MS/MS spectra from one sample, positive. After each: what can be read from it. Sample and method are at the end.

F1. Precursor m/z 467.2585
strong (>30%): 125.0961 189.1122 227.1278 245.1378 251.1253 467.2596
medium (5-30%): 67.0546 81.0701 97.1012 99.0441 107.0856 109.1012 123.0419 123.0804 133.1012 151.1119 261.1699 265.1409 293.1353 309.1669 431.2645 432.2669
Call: Fragments with one fitting formula: 151.1119 C10H15O+, 109.1012 C8H13+, 107.0856 C8H11+, 99.0441 C5H7O2+, 97.1012 C7H13+, 81.0701 C6H9+, 67.0546 C5H7+. Formula: undetermined. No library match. RT = 222 s

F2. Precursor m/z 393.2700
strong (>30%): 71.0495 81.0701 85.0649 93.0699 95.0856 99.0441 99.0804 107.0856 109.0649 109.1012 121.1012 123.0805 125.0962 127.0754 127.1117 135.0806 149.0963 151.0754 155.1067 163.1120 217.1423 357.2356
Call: Fragments with one fitting formula: 163.1120 C11H15O+, 155.1067 C9H15O2+, 149.0963 C10H13O+, 127.1117 C8H15O+, 127.0754 C7H11O2+, 109.1012 C8H13+, 109.0649 C7H9O+, 107.0856 C8H11+, 99.0441 C5H7O2+, 95.0856 C7H11+, 93.0699 C7H9+, 85.0649 C5H9O+, 81.0701 C6H9+, 71.0495 C4H7O+. Ranked ion formulas (unconfirmed): C17H37N4O6+ (score 0.16, explains 96%). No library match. RT = 222 s

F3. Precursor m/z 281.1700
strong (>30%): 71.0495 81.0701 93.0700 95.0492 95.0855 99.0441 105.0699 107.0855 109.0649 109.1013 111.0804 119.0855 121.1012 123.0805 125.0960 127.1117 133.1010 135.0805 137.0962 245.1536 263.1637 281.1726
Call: Fragments with one fitting formula: 137.0962 C9H13O+, 119.0855 C9H11+, 109.1013 C8H13+, 109.0649 C7H9O+, 107.0855 C8H11+, 105.0699 C8H9+, 95.0855 C7H11+, 95.0492 C6H7O+, 93.0700 C7H9+, 81.0701 C6H9+, 71.0495 C4H7O+. Ranked ion formulas (unconfirmed): C11H25N2O6+ (score 0.20, explains 90%). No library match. RT = 223 s

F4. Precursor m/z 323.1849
strong (>30%): 71.0495 [C4H7O+] 81.0701 [C6H9+] 93.0700 [C7H9+] 95.0856 [C7H11+] 97.0649 [C6H9O+] 99.0441 [C5H7O2+] 99.0803 [C6H11O+] 107.0491 [C7H7O+] 107.0856 [C8H11+] 109.0649 [C7H9O+] 109.1013 [C8H13+] 111.0806 [C7H11O+] 119.0857 [C9H11+] 121.1012 123.0804 125.0962 135.0805 137.0961 [C9H13O+] 149.0963 [C10H13O+] 163.1119 [C11H15O+] 289.1794 307.1891
Call: Composition C18H27O5+; not identified further. This scan alone may not settle the call. RT = 223 s

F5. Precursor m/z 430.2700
strong (>30%): 97.1012 [C7H13+] 99.0441 [C5H7O2+] 107.0855 [C8H11+] 125.0961 127.1118 [C8H15O+] 143.1067 [C8H15O2+] 155.1068 [C9H15O2+] 167.1068 [C10H15O2+] 209.1172 [C12H17O3+] 377.2324 [C20H31N3O4+•]
medium (5-30%): 59.0497 [C3H7O+] 71.0495 [C4H7O+] 81.0701 [C6H9+] 85.0649 [C5H9O+] 93.0700 [C7H9+] 95.0855 [C7H11+] 109.0648 [C7H9O+] 109.1012 [C8H13+] 123.0805 127.0754 [C7H11O2+] 133.1012 153.0911 [C9H13O2+]
Call: Ion formula probably C24H36N3O4+. This scan alone may not settle the call. RT = 224 s

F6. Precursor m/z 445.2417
strong (>30%): 67.0546 [C5H7+] 97.1012 [C7H13+] 107.0856 [C8H11+] 109.1012 [C8H13+] 125.0961 155.1068 [C9H15O2+] 173.1175 [C9H17O3+] 189.1122 [C9H17O4+] 227.1278 [C12H19O4+]
medium (5-30%): 55.0548 [C4H7+] 59.0496 [C3H7O+] 81.0700 [C6H9+] 83.0857 [C6H11+] 95.0856 [C7H11+] 99.0441 [C5H7O2+] 119.0856 [C9H11+] 123.0440 [C7H7O2+] 123.0803 137.0961 [C9H13O+] 143.1068 [C8H15O2+] 153.0910 [C9H13O2+] 445.2428 [C22H37O9+ (precursor)]
Call: Ion C22H37O9+, likely [M+H]+ of C22H36O9; structure open. RT = 224 s

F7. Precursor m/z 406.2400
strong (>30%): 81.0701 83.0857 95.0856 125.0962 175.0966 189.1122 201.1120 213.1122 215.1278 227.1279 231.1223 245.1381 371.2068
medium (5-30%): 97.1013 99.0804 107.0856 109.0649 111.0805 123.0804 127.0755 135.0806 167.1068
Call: Fragments with one fitting formula: 127.0755 C7H11O2+, 111.0805 C7H11O+, 109.0649 C7H9O+, 107.0856 C8H11+, 99.0804 C6H11O+, 97.1013 C7H13+, 95.0856 C7H11+, 83.0857 C6H11+, 81.0701 C6H9+. Formula: undetermined. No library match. RT = 224 s

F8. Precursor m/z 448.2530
strong (>30%): 123.0804 125.0961 189.1121 [C9H17O4+] 227.1279 [C12H19O4+] 245.1383 [C12H21O5+] 413.2169 [C21H33O8+]
medium (5-30%): 79.0544 [C6H7+] 81.0700 [C6H9+] 83.0856 [C6H11+] 95.0855 [C7H11+] 97.1012 [C7H13+] 105.0699 [C8H9+] 107.0855 [C8H11+] 141.0910 [C8H13O2+] 151.0754 [C9H11O2+] 169.0860 [C9H13O3+] 171.1017 [C9H15O3+] 187.0965 [C9H15O4+] 243.1226 [C12H19O5+]
weak (<5%): 67.0546 [C5H7+] 153.0910 [C9H13O2+] 228.1313
Call: Ion formula probably C21H38NO9+. RT = 225 s

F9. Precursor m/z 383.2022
strong (>30%): 71.0495 [C4H7O+] 83.0857 [C6H11+] 95.0856 [C7H11+] 97.1012 [C7H13+] 99.0441 [C5H7O2+] 107.0856 [C8H11+] 111.0805 [C7H11O+] 123.0804 125.0961 157.0862 [C8H13O3+] 175.0968 [C8H15O4+] 189.1122 [C9H17O4+] 213.1121 [C11H17O4+] 227.1279 [C12H19O4+] 383.2042 [C18H32NaO7+ (precursor)]
medium (5-30%): 55.0548 [C4H7+] 67.0546 [C5H7+] 79.0545 [C6H7+] 81.0701 [C6H9+] 83.0493 [C5H7O+] 93.0700 [C7H9+] 245.1378 [C12H21O5+]
Call: Ion formula probably C18H32NaO7+. The call may need more than this one scan. RT = 225 s.
Chance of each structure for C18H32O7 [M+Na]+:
  Tributyl citrate, CCCCOC(=O)CC(O)(CC(=O)OCCCC)C(=O)OCCCC (0.43)
  not listed (0.57)

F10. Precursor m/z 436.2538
strong (>30%): 83.0857 [C6H11+] 125.0961 175.0966 [C8H15O4+] 189.1121 [C9H17O4+] 213.1122 [C11H17O4+] 227.1280 [C12H19O4+] 231.1228 [C11H19O5+] 245.1383 [C12H21O5+] 401.2170 [C20H33O8+]
medium (5-30%): 55.0547 [C4H7+] 97.1012 [C7H13+] 107.0855 [C8H11+] 111.0805 [C7H11O+] 129.0910 [C7H13O2+] 139.0754 [C8H11O2+] 153.0911 [C9H13O2+] 157.0861 [C8H13O3+] 171.1016 [C9H15O3+] 246.1420 383.2067 [C20H31O7+]
weak (<5%): 69.0702 [C5H9+] 402.2197
Call: Ion formula probably C20H38NO9+. RT = 226 s

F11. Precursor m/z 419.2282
strong (>30%): 83.0856 [C6H11+] 97.1012 [C7H13+] 111.0804 [C7H11O+] 125.0961 157.0860 [C8H13O3+] 175.0965 [C8H15O4+] 189.1121 [C9H17O4+] 213.1121 [C11H17O4+] 227.1279 [C12H19O4+] 231.1227 [C11H19O5+] 245.1382 [C12H21O5+] 401.2169 [C20H33O8+]
medium (5-30%): 55.0547 [C4H7+] 67.0546 [C5H7+] 69.0702 [C5H9+] 107.0855 [C8H11+] 129.0909 [C7H13O2+] 135.0804 139.0753 [C8H11O2+] 171.1015 [C9H15O3+] 286.1293 383.2063 [C20H31O7+]
Call: Ion formula probably C20H35O9+. RT = 226 s

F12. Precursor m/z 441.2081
strong (>30%): 441.2090 [C20H34NaO9+ (precursor)]
medium (5-30%): 197.0785 [C8H14NaO4+] 211.0941 [C9H16NaO4+] 253.1047 [C11H18NaO5+] 267.1201 [C12H20NaO5+]
weak (<5%): 59.0495 [C3H7O+] 81.0700 [C6H9+] 83.0857 [C6H11+] 93.0698 [C7H9+] 97.1013 [C7H13+] 99.0441 [C5H7O2+] 107.0856 [C8H11+] 109.0648 [C7H9O+] 111.0804 [C7H11O+] 125.0961 135.0803 153.0907 [C9H13O2+] 157.0857 [C8H13O3+] 175.0970 [C8H15O4+] 189.1121 [C9H17O4+] 231.1221 [C11H19O5+] 245.1382 [C12H21O5+]
Call: Ion formula probably C20H34NaO9+. RT = 226 s

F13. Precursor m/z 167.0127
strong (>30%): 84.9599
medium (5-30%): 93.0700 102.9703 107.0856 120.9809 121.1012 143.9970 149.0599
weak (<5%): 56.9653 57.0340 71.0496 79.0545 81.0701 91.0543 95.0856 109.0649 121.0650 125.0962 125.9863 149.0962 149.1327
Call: Probably not a sample metabolite as such: calcium adduct ion, CaC5H7N2O2+. RT = 227 s

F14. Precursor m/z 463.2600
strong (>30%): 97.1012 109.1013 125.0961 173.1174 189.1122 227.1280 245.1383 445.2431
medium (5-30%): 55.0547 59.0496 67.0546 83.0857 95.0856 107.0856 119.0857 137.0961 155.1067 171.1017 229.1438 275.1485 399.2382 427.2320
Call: Fragments with one fitting formula: 173.1174 C9H17O3+, 171.1017 C9H15O3+, 155.1067 C9H15O2+, 137.0961 C9H13O+, 119.0857 C9H11+, 109.1013 C8H13+, 107.0856 C8H11+, 97.1012 C7H13+, 95.0856 C7H11+, 83.0857 C6H11+, 67.0546 C5H7+, 59.0496 C3H7O+, 55.0547 C4H7+. Formula: undetermined. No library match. RT = 227 s

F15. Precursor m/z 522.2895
strong (>30%): 97.1012 [C7H13+] 125.0961 189.1120 [C9H17O4+] 227.1279 [C12H19O4+] 245.1382 [C12H21O5+] 317.1592 [C15H25O7+] 487.2534 [C24H39O10+]
medium (5-30%): 67.0546 [C5H7+] 81.0700 [C6H9+] 83.0856 [C6H11+] 95.0491 [C6H7O+] 107.0855 [C8H11+] 109.1013 [C8H13+] 133.1012 153.0910 [C9H13O2+] 161.0962 [C11H13O+] 171.1017 [C9H15O3+] 179.1068 [C11H15O2+] 189.0914 [C12H13O2+] 197.1172 [C11H17O3+] 225.1121 [C12H17O4+] 243.1225 [C12H19O5+]
Call: Ion formula probably C24H44NO11+. RT = 228 s

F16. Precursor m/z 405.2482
strong (>30%): 97.1012 [C7H13+] 125.0961 189.1122 [C9H17O4+] 217.1437 [C11H21O4+] 227.1280 [C12H19O4+] 245.1383 [C12H21O5+] 387.2379 [C20H35O7+]
medium (5-30%): 55.0548 [C4H7+] 57.0340 [C3H5O+] 67.0546 [C5H7+] 79.0544 [C6H7+] 81.0700 [C6H9+] 83.0857 [C6H11+] 107.0856 [C8H11+] 135.0804 143.1067 [C8H15O2+] 153.0911 [C9H13O2+] 171.1016 [C9H15O3+] 369.2275 [C20H33O6+]
weak (<5%): 69.0338 [C4H5O+] 69.0702 [C5H9+] 199.1327 [C11H19O3+]
Call: Ion formula probably C20H37O8+. RT = 228 s

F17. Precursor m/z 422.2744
strong (>30%): 97.1012 [C7H13+] 125.0961 189.1121 [C9H17O4+] 217.1436 [C11H21O4+] 227.1279 [C12H19O4+] 245.1383 [C12H21O5+] 387.2379 [C20H35O7+]
medium (5-30%): 55.0547 [C4H7+] 57.0340 [C3H5O+] 67.0546 [C5H7+] 79.0544 [C6H7+] 81.0700 [C6H9+] 83.0857 [C6H11+] 107.0855 [C8H11+] 135.0804 143.1067 [C8H15O2+] 153.0910 [C9H13O2+] 171.1016 [C9H15O3+] 369.2274 [C20H33O6+] 388.2415
weak (<5%): 69.0338 [C4H5O+] 246.1419
Call: Ion formula probably C20H40NO8+. RT = 228 s

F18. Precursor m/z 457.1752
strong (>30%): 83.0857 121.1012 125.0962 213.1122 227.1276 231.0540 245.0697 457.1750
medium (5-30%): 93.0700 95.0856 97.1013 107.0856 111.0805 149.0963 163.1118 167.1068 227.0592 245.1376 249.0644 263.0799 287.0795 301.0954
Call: Fragments with one fitting formula: 163.1118 C11H15O+, 149.0963 C10H13O+, 111.0805 C7H11O+, 107.0856 C8H11+, 97.1013 C7H13+, 95.0856 C7H11+, 93.0700 C7H9+, 83.0857 C6H11+. Ranked ion formulas (unconfirmed): C18H35O9P2+ (score 0.21, explains 100%); C19H29N4O7S+ (score 0.11, explains 100%). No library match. RT = 230 s

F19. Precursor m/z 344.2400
strong (>30%): 71.0859 [C5H11+] 81.0701 [C6H9+] 93.0699 [C7H9+] 95.0856 [C7H11+] 99.0441 [C5H7O2+] 99.0805 [C6H11O+] 107.0856 [C8H11+] 123.0805 125.0961 131.0855 [C10H11+] 135.0804 151.1118 [C10H15O+] 153.0910 [C9H13O2+] 157.1224 [C9H17O2+] 163.1119 [C11H15O+] 173.0960 191.1067 209.1173 273.1845 291.1948 309.2047
medium (5-30%): 109.1012 [C8H13+]
Call: Composition C16H35NNaO5+; not identified further. Another ion of the same compound would help confirm this. RT = 230 s

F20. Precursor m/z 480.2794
strong (>30%): 97.1013 [C7H13+] 125.0962 173.1175 [C9H17O3+] 189.1122 [C9H17O4+] 227.1280 [C12H19O4+] 245.1384 [C12H21O5+] 445.2421 [C22H37O9+]
medium (5-30%): 55.0548 [C4H7+] 59.0497 [C3H7O+] 67.0546 [C5H7+] 83.0857 [C6H11+] 93.0700 [C7H9+] 95.0856 [C7H11+] 99.0441 [C5H7O2+] 107.0856 [C8H11+] 109.1012 [C8H13+] 119.0858 [C9H11+] 153.0912 [C9H13O2+] 155.1068 [C9H15O2+] 171.1019 [C9H15O3+] 275.1482 [C13H23O6+] 427.2325 [C22H35O8+]
Call: Ion formula probably C22H42NO10+. RT = 231 s

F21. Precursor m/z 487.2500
strong (>30%): 97.1013 [C7H13+] 107.0856 [C8H11+] 109.1013 [C8H13+] 125.0962 133.1012 143.1068 [C8H15O2+] 161.0964 [C11H13O+] 179.1068 [C11H15O2+] 189.1123 [C9H17O4+] 227.1279 [C12H19O4+] 487.2570 [C24H39O10+ (precursor)]
medium (5-30%): 67.0546 [C5H7+] 81.0701 [C6H9+] 83.0857 [C6H11+] 93.0700 [C7H9+] 95.0493 [C6H7O+] 99.0441 [C5H7O2+] 119.0857 [C9H11+] 121.1013 123.0807 197.1172 [C11H17O3+] 243.1229 [C12H19O5+]
Call: Ion formula probably C24H39O10+. RT = 231 s

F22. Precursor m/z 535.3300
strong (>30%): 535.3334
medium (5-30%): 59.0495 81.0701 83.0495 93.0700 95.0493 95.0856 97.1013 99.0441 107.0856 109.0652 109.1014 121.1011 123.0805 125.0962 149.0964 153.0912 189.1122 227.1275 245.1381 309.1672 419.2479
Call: Ranked ion formulas (unconfirmed): C27H51O8S+ (score 0.50, explains 95%). The first would be C27H50O8S as [M+H]+. Under C27H51O8S+: assigned ions: 419.2479 C21H39O6S+, 245.1381 C12H21O5+, 227.1275 C12H19O4+, 189.1122 C9H17O4+, 153.0912 C9H13O2+, 149.0964 C10H13O+, 109.1014 C8H13+, 109.0652 C7H9O+, 107.0856 C8H11+, 99.0441 C5H7O2+, 97.1013 C7H13+, 95.0856 C7H11+, 95.0493 C6H7O+, 93.0700 C7H9+, 83.0495 C5H7O+, 81.0701 C6H9+, 59.0495 C3H7O+. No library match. RT = 231 s

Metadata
Source: Homo sapiens
Instrument: Q Exactive
Method: C18 positive ESI, Q Exactive
Clinical group: healthy
Material: anal region
Extract: ethanol-water (9:1)
Dataset: Amerindians UrbanizationGradient
